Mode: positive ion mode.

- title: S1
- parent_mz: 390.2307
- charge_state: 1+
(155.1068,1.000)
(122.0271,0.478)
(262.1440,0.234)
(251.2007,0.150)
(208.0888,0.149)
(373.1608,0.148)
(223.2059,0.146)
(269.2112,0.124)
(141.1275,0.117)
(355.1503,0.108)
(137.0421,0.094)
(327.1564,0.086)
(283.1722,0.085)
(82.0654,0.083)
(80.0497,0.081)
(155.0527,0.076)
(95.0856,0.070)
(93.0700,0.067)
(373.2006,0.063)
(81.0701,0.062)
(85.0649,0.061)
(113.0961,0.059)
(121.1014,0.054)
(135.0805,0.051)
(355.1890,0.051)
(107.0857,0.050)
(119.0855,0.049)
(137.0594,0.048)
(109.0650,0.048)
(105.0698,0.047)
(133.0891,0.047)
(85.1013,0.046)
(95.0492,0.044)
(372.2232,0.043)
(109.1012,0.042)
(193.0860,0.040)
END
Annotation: C19H36NO5S+; most likely C19H35NO5S as [M+H]+. No structure assigned. Observed at 7.2 min.
Peaks:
80.0497: C5H6N+
81.0701: C6H9+
82.0654: C5H8N+
85.0649: C5H9O+
85.1013: C6H13+
93.0700: C7H9+
95.0492: C6H7O+
95.0856: C7H11+
105.0698: C8H9+
107.0857: C8H11+
109.0650: C7H9O+
109.1012: C8H13+
113.0961: C7H13O+
119.0855: C9H11+
122.0271: C3H8NO2S+
137.0421: C8H9S+
137.0594: C8H9O2+
141.1275: C9H17O+
155.0527: C8H11OS+
155.1068: C9H15O2+
223.2059: C15H27O+ (loss of C4H9NO4S)
251.2007: C16H27O2+ (loss of C3H9NO3S)
269.2112: C16H29O3+ (loss of C3H7NO2S)
283.1722: C16H27O2S+ (loss of C3H9NO3)

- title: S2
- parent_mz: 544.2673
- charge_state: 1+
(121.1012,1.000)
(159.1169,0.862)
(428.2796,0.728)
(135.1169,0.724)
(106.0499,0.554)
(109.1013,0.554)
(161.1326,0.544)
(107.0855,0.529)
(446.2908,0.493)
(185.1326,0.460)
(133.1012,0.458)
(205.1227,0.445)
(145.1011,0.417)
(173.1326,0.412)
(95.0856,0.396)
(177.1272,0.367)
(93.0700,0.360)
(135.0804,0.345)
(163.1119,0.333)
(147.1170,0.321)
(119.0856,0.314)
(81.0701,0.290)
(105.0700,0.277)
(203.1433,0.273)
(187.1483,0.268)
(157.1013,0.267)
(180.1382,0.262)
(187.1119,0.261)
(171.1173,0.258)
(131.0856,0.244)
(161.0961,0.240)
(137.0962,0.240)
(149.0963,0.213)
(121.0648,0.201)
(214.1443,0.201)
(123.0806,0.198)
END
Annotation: Neutral losses: H3PO4 to 446.2908. Formula candidates: C26H43NO9P+ (score 0.68, explains 94%). The first would be C26H42NO9P as [M+H]+. If C26H43NO9P+: main product ions: 446.2908 C26H40NO5+, 214.1443 C11H20NO3+, 205.1227 C13H17O2+, 203.1433 C14H19O+, 187.1483 C14H19+, 187.1119 C13H15O+, 185.1326 C14H17+, 180.1382 C11H18NO+, 177.1272 C12H17O+, 173.1326 C13H17+, 171.1173 C13H15+, 163.1119 C11H15O+, 161.1326 C12H17+, 161.0961 C11H13O+, 159.1169 C12H15+, 157.1013 C12H13+, 149.0963 C10H13O+, 147.1170 C11H15+, 137.0962 C9H13O+, 135.1169 C10H15+, 123.0806 C8H11O+, 121.0648 C8H9O+, 119.0856 C9H11+, 109.1013 C8H13+, 107.0855 C8H11+, 106.0499 C3H8NO3+, 105.0700 C8H9+, 95.0856 C7H11+, 93.0700 C7H9+, 81.0701 C6H9+. Observed at 7.3 min.

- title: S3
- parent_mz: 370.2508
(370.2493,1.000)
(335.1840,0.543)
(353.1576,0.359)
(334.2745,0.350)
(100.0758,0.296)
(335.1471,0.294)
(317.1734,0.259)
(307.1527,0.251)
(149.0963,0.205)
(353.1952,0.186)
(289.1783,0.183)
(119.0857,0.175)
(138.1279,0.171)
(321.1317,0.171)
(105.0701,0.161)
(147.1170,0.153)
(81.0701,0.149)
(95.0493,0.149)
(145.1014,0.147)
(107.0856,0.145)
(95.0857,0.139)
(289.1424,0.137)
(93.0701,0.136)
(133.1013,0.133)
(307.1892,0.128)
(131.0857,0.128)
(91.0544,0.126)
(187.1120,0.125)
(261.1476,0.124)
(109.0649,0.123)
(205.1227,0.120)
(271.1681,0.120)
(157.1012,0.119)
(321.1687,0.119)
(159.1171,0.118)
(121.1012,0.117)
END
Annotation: Neutral losses: HCl to 334.2745. Low-mass fragments fit 159.1171 C12H15+, 157.1012 C12H13+, 149.0963 C10H13O+, 147.1170 C11H15+, 138.1279 C9H16N+, 119.0857 C9H11+, 109.0649 C7H9O+, 107.0856 C8H11+, 105.0701 C8H9+, 100.0758 C5H10NO+, 95.0857 C7H11+, 95.0493 C6H7O+, 93.0701 C7H9+, 91.0544 C7H7+, 81.0701 C6H9+. Commonly read as 91.0544 (benzyl or tropylium), though other structures fit. Observed at 7.3 min.

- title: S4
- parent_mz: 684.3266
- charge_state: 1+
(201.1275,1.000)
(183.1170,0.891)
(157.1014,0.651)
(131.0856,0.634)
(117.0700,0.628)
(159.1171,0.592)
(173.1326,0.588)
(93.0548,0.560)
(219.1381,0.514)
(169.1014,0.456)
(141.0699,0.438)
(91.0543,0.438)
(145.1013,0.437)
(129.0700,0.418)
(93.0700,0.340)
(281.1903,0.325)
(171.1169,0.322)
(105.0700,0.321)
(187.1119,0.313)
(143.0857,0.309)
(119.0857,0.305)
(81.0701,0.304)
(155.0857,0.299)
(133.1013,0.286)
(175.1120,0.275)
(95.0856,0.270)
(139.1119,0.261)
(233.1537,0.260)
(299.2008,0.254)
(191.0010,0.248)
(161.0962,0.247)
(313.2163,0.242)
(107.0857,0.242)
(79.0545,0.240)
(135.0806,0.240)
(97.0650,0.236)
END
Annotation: Low-mass fragments fit 173.1326 C13H17+, 171.1169 C13H15+, 169.1014 C13H13+, 159.1171 C12H15+, 157.1014 C12H13+, 155.0857 C12H11+, 143.0857 C11H11+, 141.0699 C11H9+, 139.1119 C9H15O+, 129.0700 C10H9+, 119.0857 C9H11+, 117.0700 C9H9+, 107.0857 C8H11+, 105.0700 C8H9+, 97.0650 C6H9O+, 95.0856 C7H11+, 93.0700 C7H9+, 93.0548 C3H9O3+, 91.0543 C7H7+, 81.0701 C6H9+, 79.0545 C6H7+. Commonly read as 91.0543 (benzyl or tropylium), though other structures fit. Observed at 7.4 min.

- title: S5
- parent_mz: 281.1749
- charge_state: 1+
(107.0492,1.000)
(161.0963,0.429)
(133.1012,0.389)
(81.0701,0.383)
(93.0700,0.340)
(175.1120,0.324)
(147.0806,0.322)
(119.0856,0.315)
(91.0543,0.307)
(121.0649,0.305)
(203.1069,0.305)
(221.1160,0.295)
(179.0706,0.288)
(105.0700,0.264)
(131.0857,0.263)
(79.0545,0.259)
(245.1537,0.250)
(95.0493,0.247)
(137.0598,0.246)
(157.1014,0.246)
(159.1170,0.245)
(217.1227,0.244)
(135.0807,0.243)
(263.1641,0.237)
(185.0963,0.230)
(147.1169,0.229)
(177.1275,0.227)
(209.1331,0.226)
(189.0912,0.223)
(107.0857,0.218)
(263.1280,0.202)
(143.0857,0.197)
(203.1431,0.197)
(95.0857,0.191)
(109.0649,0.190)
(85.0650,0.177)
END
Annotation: Likely CC1CCCC=CC2CC(O)CC2C(O)C=CC(=O)O1 (C16H24O4, [M+H]+). Observed at 7.4 min.
Peaks:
79.0545: C6H7+
81.0701: C6H9+
85.0650: C5H9O+ (loss of C11H16O3)
91.0543: C7H7+ (loss of C9H18O4)
93.0700: C7H9+ (loss of C9H16O4)
95.0493: C6H7O+ (loss of C10H18O3)
95.0857: C7H11+ (loss of C9H14O4)
105.0700: C8H9+ (loss of C8H16O4)
107.0492: C7H7O+ (loss of C9H18O3)
107.0857: C8H11+ (loss of C8H14O4)
109.0649: C7H9O+ (loss of C9H16O3)
119.0856: C9H11+ (loss of C7H14O4)
121.0649: C8H9O+ (loss of C8H16O3)
137.0598: C8H9O2+ (loss of C8H16O2)
143.0857: C11H11+ (loss of C5H14O4)
147.0806: C10H11O+ (loss of C6H14O3)
147.1169: C11H15+ (loss of C5H10O4)
159.1170: C12H15+ (loss of C4H10O4)
161.0963: C11H13O+ (loss of C5H12O3)
175.1120: C12H15O+ (loss of C4H10O3)
177.1275: C12H17O+ (loss of C4H8O3)
179.0706: C10H11O3+ (loss of C6H14O)
185.0963: C13H13O+ (loss of C3H12O3)
203.1069: C13H15O2+ (loss of C3H10O2)
203.1431: C14H19O+ (loss of C2H6O3)
209.1331: C16H17+ (loss of H8O4)
217.1227: C14H17O2+ (loss of C2H8O2)
245.1537: C16H21O2+ (loss of 2 H2O)
263.1641: C16H23O3+ (loss of H2O)
Chance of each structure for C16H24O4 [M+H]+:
CC1CCCC=CC2CC(O)CC2C(O)C=CC(=O)O1 (0.77)
Pestalotheol C, CC(C)=CC=C1CC2OC(C(C)(C)O)CC23OC3C1O (0.04)
something else (0.19)

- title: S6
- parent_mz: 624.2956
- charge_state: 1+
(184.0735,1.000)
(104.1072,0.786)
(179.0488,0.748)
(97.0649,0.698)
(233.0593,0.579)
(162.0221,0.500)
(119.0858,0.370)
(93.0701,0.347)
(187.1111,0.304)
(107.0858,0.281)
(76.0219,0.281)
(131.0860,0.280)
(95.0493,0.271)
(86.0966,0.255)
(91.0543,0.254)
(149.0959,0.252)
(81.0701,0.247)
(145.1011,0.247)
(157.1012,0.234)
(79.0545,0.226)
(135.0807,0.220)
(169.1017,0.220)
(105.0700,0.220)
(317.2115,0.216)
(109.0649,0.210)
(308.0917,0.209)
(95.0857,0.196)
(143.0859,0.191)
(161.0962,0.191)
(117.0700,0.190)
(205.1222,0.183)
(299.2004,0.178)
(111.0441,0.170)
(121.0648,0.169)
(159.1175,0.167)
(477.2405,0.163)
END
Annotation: Low-mass fragments fit 169.1017 C13H13+, 157.1012 C12H13+, 149.0959 C10H13O+, 143.0859 C11H11+, 121.0648 C8H9O+, 119.0858 C9H11+, 117.0700 C9H9+, 111.0441 C6H7O2+, 109.0649 C7H9O+, 107.0858 C8H11+, 105.0700 C8H9+, 104.1072 C5H14NO+, 97.0649 C6H9O+, 95.0857 C7H11+, 95.0493 C6H7O+, 93.0701 C7H9+, 91.0543 C7H7+, 86.0966 C5H12N+, 81.0701 C6H9+, 79.0545 C6H7+. Commonly read as 104.1072 (choline), 91.0543 (benzyl or tropylium), though other structures fit. Formula candidates: C30H46N3O9S+ (score 0.28, explains 100%). Observed at 7.5 min.

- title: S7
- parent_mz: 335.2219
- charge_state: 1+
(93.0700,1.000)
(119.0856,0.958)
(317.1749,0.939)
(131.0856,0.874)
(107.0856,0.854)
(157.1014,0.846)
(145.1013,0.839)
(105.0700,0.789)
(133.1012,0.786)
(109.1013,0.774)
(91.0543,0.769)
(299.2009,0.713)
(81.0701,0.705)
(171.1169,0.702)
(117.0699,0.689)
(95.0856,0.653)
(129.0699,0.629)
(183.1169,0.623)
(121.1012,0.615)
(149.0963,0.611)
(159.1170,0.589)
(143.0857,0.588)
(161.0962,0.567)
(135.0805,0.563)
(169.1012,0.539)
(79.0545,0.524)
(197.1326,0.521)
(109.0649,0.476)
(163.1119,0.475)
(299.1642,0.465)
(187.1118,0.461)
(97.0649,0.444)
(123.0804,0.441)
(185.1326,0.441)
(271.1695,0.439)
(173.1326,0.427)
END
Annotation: C20H31O4+; most likely C20H30O4 as [M+H]+. No structure assigned. Observed at 7.5 min.
Peaks:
79.0545: C6H7+
81.0701: C6H9+
91.0543: C7H7+
93.0700: C7H9+
95.0856: C7H11+
97.0649: C6H9O+
105.0700: C8H9+
107.0856: C8H11+
109.0649: C7H9O+
109.1013: C8H13+
117.0699: C9H9+
119.0856: C9H11+
123.0804: C8H11O+
129.0699: C10H9+
143.0857: C11H11+ (loss of C9H20O4)
149.0963: C10H13O+ (loss of C10H18O3)
157.1014: C12H13+ (loss of C8H18O4)
159.1170: C12H15+ (loss of C8H16O4)
161.0962: C11H13O+ (loss of C9H18O3)
163.1119: C11H15O+ (loss of C9H16O3)
169.1012: C13H13+ (loss of C7H18O4)
171.1169: C13H15+ (loss of C7H16O4)
173.1326: C13H17+ (loss of C7H14O4)
183.1169: C14H15+ (loss of C6H16O4)
185.1326: C14H17+ (loss of C6H14O4)
187.1118: C13H15O+ (loss of C7H16O3)
271.1695: C18H23O2+ (loss of C2H8O2)
299.2009: C20H27O2+ (loss of 2 H2O)

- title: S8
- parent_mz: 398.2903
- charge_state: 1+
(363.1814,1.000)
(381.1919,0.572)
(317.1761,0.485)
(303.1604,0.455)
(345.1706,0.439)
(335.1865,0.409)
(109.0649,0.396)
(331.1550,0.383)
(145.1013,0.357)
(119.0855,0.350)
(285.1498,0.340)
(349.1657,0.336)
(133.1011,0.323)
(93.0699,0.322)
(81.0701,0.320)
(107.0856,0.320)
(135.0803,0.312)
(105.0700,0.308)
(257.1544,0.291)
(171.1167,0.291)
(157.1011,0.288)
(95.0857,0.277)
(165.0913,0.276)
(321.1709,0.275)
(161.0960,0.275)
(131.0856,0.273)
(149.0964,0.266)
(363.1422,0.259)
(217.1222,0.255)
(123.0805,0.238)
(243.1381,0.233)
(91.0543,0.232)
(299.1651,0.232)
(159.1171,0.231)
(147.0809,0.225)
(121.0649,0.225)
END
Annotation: C22H40NO5+; most likely C22H36O5 as [M+NH4]+. No structure assigned. Observed at 7.5 min.
Peaks:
81.0701: C6H9+
91.0543: C7H7+
93.0699: C7H9+
95.0857: C7H11+
105.0700: C8H9+
107.0856: C8H11+
109.0649: C7H9O+
119.0855: C9H11+
121.0649: C8H9O+
123.0805: C8H11O+
147.0809: C10H11O+
149.0964: C10H13O+
157.1011: C12H13+
159.1171: C12H15+
161.0960: C11H13O+
165.0913: C10H13O2+
171.1167: C13H15+
217.1222: C14H17O2+ (loss of C8H23NO3)

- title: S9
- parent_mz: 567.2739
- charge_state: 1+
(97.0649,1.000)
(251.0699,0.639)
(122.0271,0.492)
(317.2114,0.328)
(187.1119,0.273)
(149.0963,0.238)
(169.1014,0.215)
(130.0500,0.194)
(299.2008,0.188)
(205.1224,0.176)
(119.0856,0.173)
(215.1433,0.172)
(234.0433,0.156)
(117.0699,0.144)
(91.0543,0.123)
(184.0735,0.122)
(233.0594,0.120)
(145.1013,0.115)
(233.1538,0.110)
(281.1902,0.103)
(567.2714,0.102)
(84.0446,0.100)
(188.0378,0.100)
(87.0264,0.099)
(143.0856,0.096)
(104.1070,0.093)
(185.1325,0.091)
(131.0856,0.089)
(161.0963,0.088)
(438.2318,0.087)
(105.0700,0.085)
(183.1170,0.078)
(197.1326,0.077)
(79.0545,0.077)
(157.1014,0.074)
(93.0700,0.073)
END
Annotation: Formula candidates: C28H43N2O8S+ (score 0.53, explains 100%). If C28H43N2O8S+: peaks explained: 438.2318 C23H36NO5S+, 317.2114 C20H29O3+, 299.2008 C20H27O2+, 234.0433 C8H12NO5S+, 233.1538 C15H21O2+, 215.1433 C15H19O+, 205.1224 C13H17O2+, 197.1326 C15H17+, 188.0378 C7H10NO3S+, 187.1119 C13H15O+, 185.1325 C14H17+, 183.1170 C14H15+, 169.1014 C13H13+, 161.0963 C11H13O+, 157.1014 C12H13+, 149.0963 C10H13O+, 143.0856 C11H11+, 130.0500 C5H8NO3+, 122.0271 C3H8NO2S+, 119.0856 C9H11+, 117.0699 C9H9+, 105.0700 C8H9+, 104.1070 C5H14NO+, 97.0649 C6H9O+, 93.0700 C7H9+, 91.0543 C7H7+, 87.0264 C4H7S+, 84.0446 C4H6NO+, 79.0545 C6H7+. Observed at 7.6 min.

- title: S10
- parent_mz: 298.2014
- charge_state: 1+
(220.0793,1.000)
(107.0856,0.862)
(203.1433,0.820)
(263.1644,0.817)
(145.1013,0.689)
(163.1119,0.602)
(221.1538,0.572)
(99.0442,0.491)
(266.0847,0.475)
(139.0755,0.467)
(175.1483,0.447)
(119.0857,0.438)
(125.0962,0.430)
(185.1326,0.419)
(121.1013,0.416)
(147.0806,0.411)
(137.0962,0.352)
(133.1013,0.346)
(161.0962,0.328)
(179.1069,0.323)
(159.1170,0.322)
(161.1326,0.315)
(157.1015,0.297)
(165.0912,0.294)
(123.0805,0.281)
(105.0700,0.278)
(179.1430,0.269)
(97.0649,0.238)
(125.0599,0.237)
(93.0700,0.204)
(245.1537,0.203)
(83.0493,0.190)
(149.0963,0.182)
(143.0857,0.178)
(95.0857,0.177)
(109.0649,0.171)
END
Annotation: C16H28NO4+; most likely C16H24O4 as [M+NH4]+. No structure assigned. Observed at 7.7 min.
Peaks:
83.0493: C5H7O+
93.0700: C7H9+
95.0857: C7H11+
97.0649: C6H9O+
99.0442: C5H7O2+ (loss of C11H21NO2)
105.0700: C8H9+ (loss of C8H19NO4)
107.0856: C8H11+ (loss of C8H17NO4)
109.0649: C7H9O+ (loss of C9H19NO3)
119.0857: C9H11+ (loss of C7H17NO4)
123.0805: C8H11O+ (loss of C8H17NO3)
125.0599: C7H9O2+ (loss of C9H19NO2)
125.0962: C8H13O+ (loss of C8H15NO3)
137.0962: C9H13O+ (loss of C7H15NO3)
139.0755: C8H11O2+ (loss of C8H17NO2)
143.0857: C11H11+ (loss of C5H17NO4)
147.0806: C10H11O+ (loss of C6H17NO3)
149.0963: C10H13O+ (loss of C6H15NO3)
157.1015: C12H13+ (loss of C4H15NO4)
159.1170: C12H15+ (loss of C4H13NO4)
161.0962: C11H13O+ (loss of C5H15NO3)
161.1326: C12H17+ (loss of C4H11NO4)
163.1119: C11H15O+ (loss of C5H13NO3)
165.0912: C10H13O2+ (loss of C6H15NO2)
175.1483: C13H19+ (loss of C3H9NO4)
179.1069: C11H15O2+ (loss of C5H13NO2)
179.1430: C12H19O+ (loss of C4H9NO3)
185.1326: C14H17+ (loss of C2H11NO4)
203.1433: C14H19O+ (loss of C2H9NO3)
221.1538: C14H21O2+ (loss of C2H7NO2)
245.1537: C16H21O2+ (loss of 2 H2O + NH3)
263.1644: C16H23O3+ (loss of H2O + NH3)

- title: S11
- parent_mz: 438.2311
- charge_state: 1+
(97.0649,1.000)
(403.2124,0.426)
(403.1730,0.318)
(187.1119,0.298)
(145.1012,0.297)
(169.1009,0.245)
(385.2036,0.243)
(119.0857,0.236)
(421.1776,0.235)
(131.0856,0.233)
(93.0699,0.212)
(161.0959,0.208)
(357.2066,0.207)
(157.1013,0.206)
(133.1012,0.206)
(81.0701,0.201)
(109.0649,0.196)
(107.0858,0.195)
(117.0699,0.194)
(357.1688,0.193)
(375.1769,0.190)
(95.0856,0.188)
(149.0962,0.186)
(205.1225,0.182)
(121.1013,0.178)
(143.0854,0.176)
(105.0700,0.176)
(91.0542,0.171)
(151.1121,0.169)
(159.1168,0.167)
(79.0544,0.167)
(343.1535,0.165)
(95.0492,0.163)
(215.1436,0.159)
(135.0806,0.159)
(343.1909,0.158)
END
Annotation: Low-mass fragments fit 169.1009 C13H13+, 161.0959 C11H13O+, 159.1168 C12H15+, 157.1013 C12H13+, 151.1121 C10H15O+, 149.0962 C10H13O+, 143.0854 C11H11+, 119.0857 C9H11+, 117.0699 C9H9+, 109.0649 C7H9O+, 107.0858 C8H11+, 105.0700 C8H9+, 97.0649 C6H9O+, 95.0856 C7H11+, 95.0492 C6H7O+, 93.0699 C7H9+, 91.0542 C7H7+, 81.0701 C6H9+, 79.0544 C6H7+. Commonly read as 91.0542 (benzyl or tropylium), though other structures fit. Observed at 7.7 min.

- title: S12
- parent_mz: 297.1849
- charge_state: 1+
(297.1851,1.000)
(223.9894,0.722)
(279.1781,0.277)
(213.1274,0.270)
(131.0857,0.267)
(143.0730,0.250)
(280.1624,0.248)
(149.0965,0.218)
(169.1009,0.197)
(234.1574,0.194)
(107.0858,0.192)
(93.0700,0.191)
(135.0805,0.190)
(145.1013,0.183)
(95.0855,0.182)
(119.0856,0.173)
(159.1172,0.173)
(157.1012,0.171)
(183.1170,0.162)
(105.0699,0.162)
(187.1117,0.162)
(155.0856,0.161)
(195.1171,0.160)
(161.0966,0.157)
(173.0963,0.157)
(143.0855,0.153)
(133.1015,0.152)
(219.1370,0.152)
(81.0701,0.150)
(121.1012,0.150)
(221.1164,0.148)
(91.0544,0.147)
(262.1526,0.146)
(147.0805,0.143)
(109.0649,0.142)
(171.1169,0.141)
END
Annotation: Composition C20H25O2+; not identified further. Class: Steroids and steroid derivatives. Observed at 7.8 min.
Peaks:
81.0701: C6H9+
91.0544: C7H7+
93.0700: C7H9+
95.0855: C7H11+
105.0699: C8H9+ (loss of C12H16O2)
107.0858: C8H11+ (loss of C12H14O2)
109.0649: C7H9O+ (loss of C13H16O)
119.0856: C9H11+ (loss of C11H14O2)
143.0855: C11H11+ (loss of C9H14O2)
147.0805: C10H11O+ (loss of C10H14O)
149.0965: C10H13O+ (loss of C10H12O)
155.0856: C12H11+ (loss of C8H14O2)
157.1012: C12H13+ (loss of C8H12O2)
159.1172: C12H15+ (loss of C8H10O2)
161.0966: C11H13O+ (loss of C9H12O)
169.1009: C13H13+ (loss of C7H12O2)
171.1169: C13H15+ (loss of C7H10O2)
173.0963: C12H13O+ (loss of C8H12O)
183.1170: C14H15+ (loss of C6H10O2)
187.1117: C13H15O+ (loss of C7H10O)
195.1171: C15H15+ (loss of C5H10O2)
213.1274: C15H17O+ (loss of C5H8O)
297.1851: C20H25O2+ (precursor)

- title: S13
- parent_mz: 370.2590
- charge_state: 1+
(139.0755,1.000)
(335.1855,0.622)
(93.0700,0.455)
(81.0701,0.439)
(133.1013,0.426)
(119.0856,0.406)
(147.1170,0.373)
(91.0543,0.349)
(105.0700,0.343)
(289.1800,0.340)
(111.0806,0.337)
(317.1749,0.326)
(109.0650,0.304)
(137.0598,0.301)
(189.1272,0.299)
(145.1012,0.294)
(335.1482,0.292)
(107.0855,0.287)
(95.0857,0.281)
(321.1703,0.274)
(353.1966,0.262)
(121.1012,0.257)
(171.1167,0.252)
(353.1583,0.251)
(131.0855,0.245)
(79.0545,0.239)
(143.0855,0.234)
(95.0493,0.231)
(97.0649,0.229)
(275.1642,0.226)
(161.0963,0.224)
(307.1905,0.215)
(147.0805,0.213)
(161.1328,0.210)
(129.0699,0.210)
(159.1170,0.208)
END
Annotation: C20H36NO5+; most likely C20H32O5 as [M+NH4]+. No structure assigned. Observed at 7.8 min.
Peaks:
79.0545: C6H7+
81.0701: C6H9+
91.0543: C7H7+
93.0700: C7H9+
95.0493: C6H7O+
95.0857: C7H11+
97.0649: C6H9O+
105.0700: C8H9+
107.0855: C8H11+
109.0650: C7H9O+
111.0806: C7H11O+
119.0856: C9H11+
129.0699: C10H9+
137.0598: C8H9O2+
139.0755: C8H11O2+
143.0855: C11H11+
147.0805: C10H11O+
147.1170: C11H15+
159.1170: C12H15+
161.0963: C11H13O+
161.1328: C12H17+
171.1167: C13H15+ (loss of C7H21NO5)
189.1272: C13H17O+ (loss of C7H19NO4)
275.1642: C17H23O3+ (loss of C3H13NO2)
289.1800: C18H25O3+ (loss of C2H11NO2)
307.1905: C18H27O4+ (loss of C2H9NO)

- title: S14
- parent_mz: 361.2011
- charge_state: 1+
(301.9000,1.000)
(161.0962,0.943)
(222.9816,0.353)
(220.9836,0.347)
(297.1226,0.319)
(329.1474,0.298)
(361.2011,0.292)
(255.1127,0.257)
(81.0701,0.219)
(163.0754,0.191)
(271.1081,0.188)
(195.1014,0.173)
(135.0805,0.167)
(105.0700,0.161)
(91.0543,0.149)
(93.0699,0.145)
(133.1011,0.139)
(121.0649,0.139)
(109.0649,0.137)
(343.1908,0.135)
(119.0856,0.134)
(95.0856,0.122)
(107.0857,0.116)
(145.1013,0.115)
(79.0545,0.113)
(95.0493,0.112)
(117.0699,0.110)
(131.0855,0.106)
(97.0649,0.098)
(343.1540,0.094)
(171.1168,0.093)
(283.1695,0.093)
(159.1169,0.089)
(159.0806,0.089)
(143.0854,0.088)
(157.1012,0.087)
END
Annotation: Composition C21H29O5+; not identified further. Observed at 8.1 min.
Peaks:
79.0545: C6H7+
81.0701: C6H9+
91.0543: C7H7+
93.0699: C7H9+
95.0493: C6H7O+
95.0856: C7H11+
97.0649: C6H9O+
105.0700: C8H9+
107.0857: C8H11+
109.0649: C7H9O+
117.0699: C9H9+
119.0856: C9H11+
121.0649: C8H9O+
143.0854: C11H11+
157.1012: C12H13+
159.0806: C11H11O+
159.1169: C12H15+
161.0962: C11H13O+
163.0754: C10H11O2+ (loss of C11H18O3)
171.1168: C13H15+ (loss of C8H14O5)
195.1014: C11H15O3+ (loss of C10H14O2)
283.1695: C19H23O2+ (loss of C2H6O3)
343.1908: C21H27O4+ (loss of H2O)
361.2011: C21H29O5+ (precursor)
Chance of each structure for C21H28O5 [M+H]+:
Aldosterone, CC12CCC(=O)C=C1CCC1C2C(O)CC2(C=O)C(C(=O)CO)CCC12 (0.07)
CC(=O)C1(O)CCC2(O)C3CCC4=CC(=O)CCC4(C)C3C(=O)CC12C (0.05)
CC12C(=CC(=O)CC1O)CCC1C3CCC(C(=O)CO)C3(C=O)CCC12 (0.04)
Cortisone, CC12CCC(=O)C=C1CCC1C2C(=O)CC2(C)C1CCC2(O)C(=O)CO (0.04)
something else (0.80)

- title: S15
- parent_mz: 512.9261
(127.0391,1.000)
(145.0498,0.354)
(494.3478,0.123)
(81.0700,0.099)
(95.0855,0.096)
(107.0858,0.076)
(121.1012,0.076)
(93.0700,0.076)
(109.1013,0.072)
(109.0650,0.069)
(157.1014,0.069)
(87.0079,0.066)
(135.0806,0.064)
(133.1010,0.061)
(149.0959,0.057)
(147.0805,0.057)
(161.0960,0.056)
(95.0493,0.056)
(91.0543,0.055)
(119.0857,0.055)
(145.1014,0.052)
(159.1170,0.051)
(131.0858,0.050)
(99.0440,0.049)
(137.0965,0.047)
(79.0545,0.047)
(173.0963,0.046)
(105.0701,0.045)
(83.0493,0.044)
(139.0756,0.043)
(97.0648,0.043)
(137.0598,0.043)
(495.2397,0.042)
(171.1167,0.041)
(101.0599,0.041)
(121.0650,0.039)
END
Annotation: Low-mass fragments fit 161.0960 C11H13O+, 159.1170 C12H15+, 157.1014 C12H13+, 149.0959 C10H13O+, 145.0498 C6H9O4+, 127.0391 C6H7O3+, 119.0857 C9H11+, 109.1013 C8H13+, 109.0650 C7H9O+, 107.0858 C8H11+, 95.0855 C7H11+, 95.0493 C6H7O+, 93.0700 C7H9+, 91.0543 C7H7+, 87.0079 C3H3O3+, 81.0700 C6H9+. Observed at 8.1 min.

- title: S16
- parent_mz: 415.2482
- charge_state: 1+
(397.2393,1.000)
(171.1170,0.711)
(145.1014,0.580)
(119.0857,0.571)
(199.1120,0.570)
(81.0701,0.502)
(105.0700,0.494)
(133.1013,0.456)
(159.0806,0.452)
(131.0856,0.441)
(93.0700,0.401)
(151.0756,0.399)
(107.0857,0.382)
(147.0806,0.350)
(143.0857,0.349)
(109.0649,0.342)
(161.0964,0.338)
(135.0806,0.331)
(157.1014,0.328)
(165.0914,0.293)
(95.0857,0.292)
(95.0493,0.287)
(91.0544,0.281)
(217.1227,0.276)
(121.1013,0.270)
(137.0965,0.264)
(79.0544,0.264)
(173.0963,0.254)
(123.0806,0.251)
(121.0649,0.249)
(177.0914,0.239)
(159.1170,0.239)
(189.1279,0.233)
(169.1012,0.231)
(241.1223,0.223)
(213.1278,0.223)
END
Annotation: C25H35O5+; most likely C25H34O5 as [M+H]+. No structure assigned. Observed at 8.1 min.
Peaks:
79.0544: C6H7+
81.0701: C6H9+
91.0544: C7H7+
93.0700: C7H9+
95.0493: C6H7O+
95.0857: C7H11+
105.0700: C8H9+
107.0857: C8H11+
109.0649: C7H9O+
119.0857: C9H11+
121.0649: C8H9O+
123.0806: C8H11O+
137.0965: C9H13O+
143.0857: C11H11+
147.0806: C10H11O+
151.0756: C9H11O2+
157.1014: C12H13+
159.0806: C11H11O+
159.1170: C12H15+
161.0964: C11H13O+
165.0914: C10H13O2+
169.1012: C13H13+
171.1170: C13H15+
173.0963: C12H13O+
177.0914: C11H13O2+
189.1279: C13H17O+
199.1120: C14H15O+
213.1278: C15H17O+
217.1227: C14H17O2+ (loss of C11H18O3)
241.1223: C16H17O2+ (loss of C9H18O3)

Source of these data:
Source given for the study: Ocean Environmental Samples
Acquired on: Q Exactive
Setting: ocean, CCE P2107 cruise
Method: Q Exactive
Study: 220420 CCEP2107JA EnvMetabOrbi
